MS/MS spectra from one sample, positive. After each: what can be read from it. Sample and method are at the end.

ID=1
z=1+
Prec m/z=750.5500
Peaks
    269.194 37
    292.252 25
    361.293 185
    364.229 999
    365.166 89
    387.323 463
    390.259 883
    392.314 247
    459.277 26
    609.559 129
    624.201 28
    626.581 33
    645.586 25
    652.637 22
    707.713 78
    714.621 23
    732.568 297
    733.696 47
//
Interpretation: Candidate ion formulas, none certain: C43H76NO9+ (68% of fragment height). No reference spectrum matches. Eluted at 81.6 min.

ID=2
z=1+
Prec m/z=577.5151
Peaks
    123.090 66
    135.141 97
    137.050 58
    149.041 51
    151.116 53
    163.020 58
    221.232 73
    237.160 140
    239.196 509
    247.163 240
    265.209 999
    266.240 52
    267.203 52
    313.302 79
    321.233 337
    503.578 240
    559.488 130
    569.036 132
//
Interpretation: Best ion formula, uncertain: C37H69O4+. A better scan would help confirm this. Eluted at 81.8 min.

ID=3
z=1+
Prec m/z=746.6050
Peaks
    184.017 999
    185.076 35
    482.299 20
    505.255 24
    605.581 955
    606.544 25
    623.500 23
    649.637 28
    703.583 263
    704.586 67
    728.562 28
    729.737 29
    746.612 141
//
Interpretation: Candidate ion formulas, none certain: C42H85NO7P+ (75% of fragment height). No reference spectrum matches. Eluted at 81.8 min.

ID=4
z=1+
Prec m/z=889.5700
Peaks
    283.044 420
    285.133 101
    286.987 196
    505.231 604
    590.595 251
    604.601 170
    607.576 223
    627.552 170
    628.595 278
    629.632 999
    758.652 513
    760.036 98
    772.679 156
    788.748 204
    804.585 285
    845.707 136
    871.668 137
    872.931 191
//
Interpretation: Best ion formula, uncertain: C47H86O13P+. This ion alone may not settle the call. Eluted at 81.9 min.

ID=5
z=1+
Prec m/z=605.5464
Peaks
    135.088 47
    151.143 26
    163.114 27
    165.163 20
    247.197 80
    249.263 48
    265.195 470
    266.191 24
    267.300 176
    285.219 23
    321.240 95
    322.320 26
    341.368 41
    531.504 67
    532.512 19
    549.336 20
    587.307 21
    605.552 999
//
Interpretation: Best ion formula, uncertain: C39H73O4+. A better scan would help confirm this. Eluted at 81.9 min.
Annotated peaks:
- 605.552: C39H73O4+ (precursor)
- 321.240: C20H33O3+
- 285.219: C20H29O+
- 265.195: C20H25+
- 165.163: C12H21+

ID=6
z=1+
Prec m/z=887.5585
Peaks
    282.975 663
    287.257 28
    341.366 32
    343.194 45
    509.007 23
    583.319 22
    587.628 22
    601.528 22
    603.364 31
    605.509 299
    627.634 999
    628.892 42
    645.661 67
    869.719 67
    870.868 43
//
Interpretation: A weak lead: PI 38:4, C47H83O13P, [M+H]+. A better scan would help confirm this. Eluted at 82.1 min.
Annotated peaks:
- 343.194: C14H31O9+

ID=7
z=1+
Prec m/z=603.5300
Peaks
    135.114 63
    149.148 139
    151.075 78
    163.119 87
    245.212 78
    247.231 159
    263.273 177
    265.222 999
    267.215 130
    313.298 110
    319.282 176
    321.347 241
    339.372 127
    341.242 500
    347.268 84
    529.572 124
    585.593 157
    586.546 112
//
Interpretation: Ion formula C39H71O4+; adduct and structure open. A better scan would help confirm this. Eluted at 82.1 min.

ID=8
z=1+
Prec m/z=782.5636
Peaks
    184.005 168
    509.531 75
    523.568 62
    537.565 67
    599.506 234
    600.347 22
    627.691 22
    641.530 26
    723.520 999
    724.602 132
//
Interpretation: A weak lead: PC 36:4, C44H80NO8P, [M+H]+. A better scan would help confirm this. Eluted at 82.2 min.
Annotated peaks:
- 599.506: C39H67O4+
- 509.531: C34H69O2+

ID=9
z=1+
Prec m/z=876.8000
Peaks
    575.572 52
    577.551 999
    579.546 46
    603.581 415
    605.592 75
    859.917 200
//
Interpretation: Best ion formula, uncertain: C55H106NO6+. Eluted at 82.4 min.
Annotated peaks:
- 577.551: C38H73O3+
- 575.572: C39H75O2+

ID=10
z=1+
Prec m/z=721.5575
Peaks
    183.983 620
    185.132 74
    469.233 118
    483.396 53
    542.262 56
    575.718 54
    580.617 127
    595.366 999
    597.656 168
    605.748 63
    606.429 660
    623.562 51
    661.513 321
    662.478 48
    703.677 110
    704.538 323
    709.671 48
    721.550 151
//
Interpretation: Best ion formula, uncertain: C42H78N2O5P+. A better scan would help confirm this. Some main peaks are unassigned, so the spectrum may be mixed. Eluted at 82.5 min.

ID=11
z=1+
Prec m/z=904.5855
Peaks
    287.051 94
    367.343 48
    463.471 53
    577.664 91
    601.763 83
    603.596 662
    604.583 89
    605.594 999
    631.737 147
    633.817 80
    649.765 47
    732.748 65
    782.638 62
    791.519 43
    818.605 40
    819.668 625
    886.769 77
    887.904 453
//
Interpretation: A weak lead: PI 38:4, C47H83O13P, [M+NH4]+. Eluted at 82.6 min.
Annotated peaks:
- 605.594: C44H77+

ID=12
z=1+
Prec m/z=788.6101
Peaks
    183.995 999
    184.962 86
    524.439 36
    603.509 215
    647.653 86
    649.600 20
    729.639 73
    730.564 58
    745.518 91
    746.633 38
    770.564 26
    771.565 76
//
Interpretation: Best ion formula, uncertain: C44H87NO8P+. A better scan would help confirm this. Eluted at 82.7 min.
Annotated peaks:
- 730.564: C41H81NO7P+ (C3H6O lost)
- 603.509: C35H72O5P+

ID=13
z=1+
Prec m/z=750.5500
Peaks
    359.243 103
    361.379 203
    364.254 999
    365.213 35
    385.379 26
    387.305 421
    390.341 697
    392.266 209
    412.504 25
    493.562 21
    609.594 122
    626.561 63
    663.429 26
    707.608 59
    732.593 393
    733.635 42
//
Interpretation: Candidate ion formulas, none certain: C40H82NO7P2+ (82% of fragment height). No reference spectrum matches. Eluted at 82.7 min.

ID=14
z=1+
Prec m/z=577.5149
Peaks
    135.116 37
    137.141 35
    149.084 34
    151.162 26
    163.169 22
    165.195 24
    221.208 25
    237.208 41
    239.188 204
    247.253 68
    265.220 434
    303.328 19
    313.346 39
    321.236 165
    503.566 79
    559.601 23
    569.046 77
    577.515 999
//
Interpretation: Best ion formula, uncertain: C37H69O4+. A better scan would help confirm this. Eluted at 82.8 min.

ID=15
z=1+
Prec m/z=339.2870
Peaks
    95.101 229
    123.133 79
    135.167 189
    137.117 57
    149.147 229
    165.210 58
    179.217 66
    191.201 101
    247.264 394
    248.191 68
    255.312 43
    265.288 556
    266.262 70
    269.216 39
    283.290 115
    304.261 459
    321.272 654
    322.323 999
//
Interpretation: Ion formula C21H39O3+; adduct and structure open. A better scan would help confirm this. Eluted at 82.9 min.

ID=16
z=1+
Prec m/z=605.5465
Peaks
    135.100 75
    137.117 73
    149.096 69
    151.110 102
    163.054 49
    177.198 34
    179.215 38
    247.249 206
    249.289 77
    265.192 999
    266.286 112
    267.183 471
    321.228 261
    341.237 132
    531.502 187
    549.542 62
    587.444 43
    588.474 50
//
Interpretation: Ion formula C39H73O4+; adduct and structure open. A better scan would help confirm this. Eluted at 83.0 min.

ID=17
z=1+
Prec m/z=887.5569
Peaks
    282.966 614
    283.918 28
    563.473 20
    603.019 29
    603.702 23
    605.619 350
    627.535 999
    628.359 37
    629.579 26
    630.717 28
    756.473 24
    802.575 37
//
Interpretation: C47H84O13P+; most likely C47H83O13P as [M+H]+. No structure assigned. Eluted at 83.2 min.
Annotated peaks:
- 627.535: C41H71O4+
- 282.966: C3H8O13P+

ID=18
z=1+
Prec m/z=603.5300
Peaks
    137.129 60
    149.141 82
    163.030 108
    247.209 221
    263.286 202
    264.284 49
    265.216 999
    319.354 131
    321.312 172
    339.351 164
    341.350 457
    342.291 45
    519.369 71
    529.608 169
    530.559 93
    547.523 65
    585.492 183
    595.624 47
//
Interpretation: Ion formula C39H71O4+; adduct and structure open. A better scan would help confirm this. Eluted at 83.2 min.

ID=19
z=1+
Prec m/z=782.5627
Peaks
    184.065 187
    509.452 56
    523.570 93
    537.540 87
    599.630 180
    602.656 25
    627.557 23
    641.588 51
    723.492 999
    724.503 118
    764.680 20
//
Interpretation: Probably PC O-34:2;O, C42H82NO8P, as [M+Na]+. Eluted at 83.2 min.
Annotated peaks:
- 723.492: C39H73NaO8P+ (C3H9N lost)
- 641.588: C41H78NaO3+

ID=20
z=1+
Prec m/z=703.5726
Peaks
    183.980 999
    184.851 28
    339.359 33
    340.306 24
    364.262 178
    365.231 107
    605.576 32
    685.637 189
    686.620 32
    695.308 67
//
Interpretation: Candidate ion formulas, none certain: C39H80N2O6P+ (63% of fragment height). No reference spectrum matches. Eluted at 83.3 min.

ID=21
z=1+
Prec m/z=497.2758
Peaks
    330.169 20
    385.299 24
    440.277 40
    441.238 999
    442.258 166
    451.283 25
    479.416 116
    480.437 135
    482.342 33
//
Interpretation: Ion formula C28H43NaO4P+; adduct and structure open. This ion alone may not settle the call. Some main peaks are unassigned, so the spectrum may be mixed. Eluted at 83.3 min.

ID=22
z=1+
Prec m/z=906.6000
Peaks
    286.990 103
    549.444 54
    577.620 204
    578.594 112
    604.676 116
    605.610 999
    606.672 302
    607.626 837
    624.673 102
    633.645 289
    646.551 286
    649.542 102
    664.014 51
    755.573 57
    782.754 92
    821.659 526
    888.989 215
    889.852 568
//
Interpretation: Best ion formula, uncertain: C47H89NO13P+. This ion alone may not settle the call. Eluted at 83.4 min.
Annotated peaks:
- 755.573: C40H84O10P+
- 604.676: C42H86N+
- 577.620: C40H81O+

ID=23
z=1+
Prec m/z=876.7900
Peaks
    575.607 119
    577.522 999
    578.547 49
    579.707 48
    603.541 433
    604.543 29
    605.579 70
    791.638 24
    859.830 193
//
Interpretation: Best ion formula, uncertain: C55H106NO6+. A better scan would help confirm this. Eluted at 83.4 min.
Annotated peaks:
- 605.579: C40H77O3+
- 578.547: C37H72NO3+
- 577.522: C37H69O4+
- 575.607: C40H79O+

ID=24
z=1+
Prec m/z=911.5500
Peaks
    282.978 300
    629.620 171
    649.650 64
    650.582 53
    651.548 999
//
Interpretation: Probably PI 38:3, C47H85O13P, as [M+Na]+. A better scan would help confirm this. Eluted at 83.5 min.

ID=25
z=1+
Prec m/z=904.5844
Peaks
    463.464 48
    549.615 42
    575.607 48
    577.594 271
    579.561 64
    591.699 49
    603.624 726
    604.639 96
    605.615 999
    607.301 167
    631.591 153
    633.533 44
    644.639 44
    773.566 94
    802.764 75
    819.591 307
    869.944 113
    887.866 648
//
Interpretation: Best ion formula, uncertain: C47H87NO13P+. Eluted at 83.7 min.
Annotated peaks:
- 604.639: C41H82NO+
- 577.594: C39H77O2+
- 575.607: C40H79O+

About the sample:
Sample origin: Homo sapiens
Mass spectrometer: LTQ Orbitrap Velos
Preparation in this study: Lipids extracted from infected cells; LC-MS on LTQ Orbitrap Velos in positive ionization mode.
Time: 12 h post-infection
Strain: 2B4
Method: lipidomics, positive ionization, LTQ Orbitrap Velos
Treatment: mock infection
Material: cells
Dose: MOI 5
Study: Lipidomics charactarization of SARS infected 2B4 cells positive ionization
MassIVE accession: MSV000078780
